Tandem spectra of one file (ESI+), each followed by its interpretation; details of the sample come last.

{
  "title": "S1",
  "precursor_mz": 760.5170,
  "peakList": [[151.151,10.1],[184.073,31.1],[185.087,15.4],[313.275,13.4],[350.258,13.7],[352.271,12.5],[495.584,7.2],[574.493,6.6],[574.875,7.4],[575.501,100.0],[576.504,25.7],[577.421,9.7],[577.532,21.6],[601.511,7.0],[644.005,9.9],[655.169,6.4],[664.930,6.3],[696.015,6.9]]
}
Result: Tentatively the lipid PS 34:2 (C40H74NO10P, [M+H]+). Confidence 0.57. Eluted at 334 s.
Assigned peaks: m/z 184.073 C5H15NO4P+ | m/z 313.275 C19H37O3+ | m/z 352.271 C17H38NO6+ | m/z 574.493 C33H69NO4P+ | m/z 575.501 C37H67O4+

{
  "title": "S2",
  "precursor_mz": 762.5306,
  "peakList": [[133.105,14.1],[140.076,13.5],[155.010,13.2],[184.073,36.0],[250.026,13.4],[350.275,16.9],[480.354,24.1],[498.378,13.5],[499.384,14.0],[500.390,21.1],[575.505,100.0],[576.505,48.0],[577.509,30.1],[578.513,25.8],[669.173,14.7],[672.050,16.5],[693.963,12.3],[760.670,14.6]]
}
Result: C40H77NO10P+; most likely C40H76NO10P as [M+H]+. No structure assigned. Confidence 0.74. Eluted at 347 s.
Assigned peaks: m/z 155.010 C3H8O5P+ | m/z 184.073 C5H15NO4P+ | m/z 250.026 C11H9NO4P+ | m/z 498.378 C28H52NO6+ | m/z 575.505 C37H67O4+ | m/z 578.513 C36H68NO4+

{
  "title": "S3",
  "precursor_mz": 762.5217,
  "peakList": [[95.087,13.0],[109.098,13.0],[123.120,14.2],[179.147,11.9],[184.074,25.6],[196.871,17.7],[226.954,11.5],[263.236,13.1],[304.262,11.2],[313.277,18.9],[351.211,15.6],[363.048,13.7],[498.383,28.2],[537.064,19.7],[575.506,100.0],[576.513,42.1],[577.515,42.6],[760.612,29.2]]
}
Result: Likely the lipid PS 34:1 (C40H76NO10P, [M+H]+). Confidence 0.74. Eluted at 348 s.
Assigned peaks: m/z 184.074 C5H15NO4P+ | m/z 263.236 C18H31O+ | m/z 304.262 C20H34NO+ | m/z 575.506 C37H67O4+ | m/z 576.513 C33H71NO4P+

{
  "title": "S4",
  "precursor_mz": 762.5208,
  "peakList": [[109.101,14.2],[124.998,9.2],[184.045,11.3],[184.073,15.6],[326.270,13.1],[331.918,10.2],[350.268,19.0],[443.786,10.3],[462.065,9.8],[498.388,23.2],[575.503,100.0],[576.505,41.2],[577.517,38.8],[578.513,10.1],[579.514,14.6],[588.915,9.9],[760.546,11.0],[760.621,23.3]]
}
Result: Tentatively the lipid PS 34:1 (C40H76NO10P, [M+H]+). Confidence 0.64. Eluted at 349 s.
Assigned peaks: m/z 109.101 C8H13+ | m/z 124.998 C2H6O4P+ | m/z 184.045 C4H10NO7+ | m/z 184.073 C5H15NO4P+ | m/z 326.270 C19H36NO3+ | m/z 350.268 C21H36NO3+ | m/z 498.388 C25H57NO6P+ | m/z 575.503 C37H67O4+ | m/z 577.517 C37H69O4+

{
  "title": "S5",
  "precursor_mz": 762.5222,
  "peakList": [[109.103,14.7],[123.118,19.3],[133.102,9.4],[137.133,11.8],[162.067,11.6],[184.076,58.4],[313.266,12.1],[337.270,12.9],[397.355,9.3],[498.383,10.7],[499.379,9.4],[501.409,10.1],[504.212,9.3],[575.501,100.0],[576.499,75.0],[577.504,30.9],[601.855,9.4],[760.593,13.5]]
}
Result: Likely the lipid PS 34:2 (C40H74NO10P, [M+H]+). The selected precursor is its M+2 isotope peak. Confidence 0.72. Eluted at 350 s.

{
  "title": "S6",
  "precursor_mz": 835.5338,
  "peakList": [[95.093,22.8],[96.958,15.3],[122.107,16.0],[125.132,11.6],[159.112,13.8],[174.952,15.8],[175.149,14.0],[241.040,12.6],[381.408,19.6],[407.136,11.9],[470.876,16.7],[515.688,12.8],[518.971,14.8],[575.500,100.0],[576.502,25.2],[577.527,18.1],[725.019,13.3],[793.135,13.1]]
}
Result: Ion formula probably C43H80O13P+. Eluted at 354 s.

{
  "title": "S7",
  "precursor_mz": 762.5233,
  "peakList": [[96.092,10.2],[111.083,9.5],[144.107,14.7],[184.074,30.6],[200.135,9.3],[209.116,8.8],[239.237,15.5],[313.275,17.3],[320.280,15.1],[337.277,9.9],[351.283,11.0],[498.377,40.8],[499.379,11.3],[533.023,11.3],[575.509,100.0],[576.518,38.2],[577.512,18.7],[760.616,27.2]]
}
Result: Ion formula probably C40H77NO10P+. Confidence 0.57. Eluted at 355 s.
Assigned peaks: m/z 209.116 C12H17O3+ | m/z 239.237 C16H31O+ | m/z 313.275 C19H37O3+ | m/z 320.280 C17H38NO4+ | m/z 498.377 C28H52NO6+ | m/z 576.518 C33H70NO6+

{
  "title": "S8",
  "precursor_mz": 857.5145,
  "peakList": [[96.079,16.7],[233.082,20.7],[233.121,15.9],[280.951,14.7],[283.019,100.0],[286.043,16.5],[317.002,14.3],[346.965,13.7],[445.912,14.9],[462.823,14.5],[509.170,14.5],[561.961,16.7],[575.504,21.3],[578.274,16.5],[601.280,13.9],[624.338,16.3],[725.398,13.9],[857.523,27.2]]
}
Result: Likely the lipid PI 34:2 (C43H79O13P, [M+Na]+). Confidence 0.74. Eluted at 359 s.
Assigned peaks: m/z 233.082 C13H13O4+ | m/z 280.951 CH7NaO13P+ | m/z 725.398 C36H63NaO11P+ | m/z 857.523 C43H79NaO13P+ (precursor)

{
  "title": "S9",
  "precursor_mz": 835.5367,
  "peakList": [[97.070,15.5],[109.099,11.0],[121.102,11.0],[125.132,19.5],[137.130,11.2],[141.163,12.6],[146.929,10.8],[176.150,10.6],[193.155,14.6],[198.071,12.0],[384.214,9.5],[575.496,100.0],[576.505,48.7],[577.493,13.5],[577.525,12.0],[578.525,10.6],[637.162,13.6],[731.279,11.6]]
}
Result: Tentatively the lipid PI 34:2 (C43H79O13P, [M+H]+). Confidence 0.57. Eluted at 360 s.
Assigned peaks: m/z 121.102 C9H13+ | m/z 125.132 C9H17+ | m/z 141.163 C10H21+

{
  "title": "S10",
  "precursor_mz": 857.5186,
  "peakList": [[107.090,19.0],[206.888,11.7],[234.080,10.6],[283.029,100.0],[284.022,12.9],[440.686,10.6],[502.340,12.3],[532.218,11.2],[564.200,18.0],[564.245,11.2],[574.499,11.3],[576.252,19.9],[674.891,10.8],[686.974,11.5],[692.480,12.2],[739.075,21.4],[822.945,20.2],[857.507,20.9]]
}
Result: Ion formula probably C43H79NaO13P+. This scan alone may not settle the call. Eluted at 361 s.

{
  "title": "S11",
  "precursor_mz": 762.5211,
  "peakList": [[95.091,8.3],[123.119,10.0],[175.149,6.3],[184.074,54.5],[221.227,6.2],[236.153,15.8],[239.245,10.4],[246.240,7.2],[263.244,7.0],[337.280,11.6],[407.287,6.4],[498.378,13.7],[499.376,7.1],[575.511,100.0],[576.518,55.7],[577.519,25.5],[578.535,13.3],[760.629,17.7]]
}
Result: Ion formula probably C40H77NO10P+. Class: Glycerophospholipids. Confidence 0.57. Eluted at 362 s.
Assigned peaks: m/z 175.149 C13H19+ | m/z 221.227 C16H29+ | m/z 498.378 C28H52NO6+ | m/z 499.376 C25H56O7P+ | m/z 576.518 C33H70NO6+

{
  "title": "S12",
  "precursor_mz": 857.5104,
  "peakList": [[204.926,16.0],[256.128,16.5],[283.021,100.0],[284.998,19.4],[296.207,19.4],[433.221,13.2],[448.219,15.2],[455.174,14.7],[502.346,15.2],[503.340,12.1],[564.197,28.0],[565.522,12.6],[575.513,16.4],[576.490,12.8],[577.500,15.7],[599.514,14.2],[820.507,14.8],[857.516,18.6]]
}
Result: Tentatively the lipid PI 34:2 (C43H79O13P, [M+Na]+). This scan alone may not settle the call. Confidence 0.68. Eluted at 363 s.
Assigned peaks: m/z 503.340 C30H47O6+ | m/z 565.522 C36H69O4+ | m/z 857.516 C43H79NaO13P+ (precursor)

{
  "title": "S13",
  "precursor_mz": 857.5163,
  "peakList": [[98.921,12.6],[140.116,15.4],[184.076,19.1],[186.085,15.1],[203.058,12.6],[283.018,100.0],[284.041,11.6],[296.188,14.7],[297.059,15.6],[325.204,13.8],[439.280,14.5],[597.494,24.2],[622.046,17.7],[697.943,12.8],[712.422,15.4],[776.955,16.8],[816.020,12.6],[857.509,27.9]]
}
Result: Tentatively the lipid PI 34:2 (C43H79O13P, [M+Na]+). Confidence 0.57. Eluted at 366 s.
Assigned peaks: m/z 283.018 C6H13NaO9P+ | m/z 597.494 C34H71NaO4P+ | m/z 857.509 C43H79NaO13P+ (precursor)

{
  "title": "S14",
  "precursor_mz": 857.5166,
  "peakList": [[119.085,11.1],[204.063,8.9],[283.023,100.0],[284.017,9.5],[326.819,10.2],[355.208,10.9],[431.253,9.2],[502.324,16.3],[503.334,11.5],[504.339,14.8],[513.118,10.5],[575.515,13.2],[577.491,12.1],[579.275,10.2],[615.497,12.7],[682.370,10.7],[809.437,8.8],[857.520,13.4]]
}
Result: Likely the lipid PI 34:2 (C43H79O13P, [M+Na]+). Confidence 0.74. Eluted at 366 s.
Assigned peaks: m/z 119.085 C9H11+ | m/z 857.520 C43H79NaO13P+ (precursor)

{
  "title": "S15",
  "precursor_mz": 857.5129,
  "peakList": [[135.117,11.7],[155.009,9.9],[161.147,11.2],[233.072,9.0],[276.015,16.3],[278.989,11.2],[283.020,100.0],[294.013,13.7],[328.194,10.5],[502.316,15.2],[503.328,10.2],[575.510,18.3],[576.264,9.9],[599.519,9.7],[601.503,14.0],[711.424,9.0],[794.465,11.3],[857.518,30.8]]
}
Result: Likely the lipid PI 34:2 (C43H79O13P, [M+Na]+). Confidence 0.74. Eluted at 368 s.
Assigned peaks: m/z 135.117 C10H15+ | m/z 503.328 C28H49NaO4P+ | m/z 857.518 C43H79NaO13P+ (precursor)

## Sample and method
Mass spectrometer: maXis
Run details: run type: blank; method: reverse phase C18, ESI positive, maXis Q-TOF
Dataset: IIN - Fungus-growing T. septentrionalis Gardens Extracts LC-MS/MS
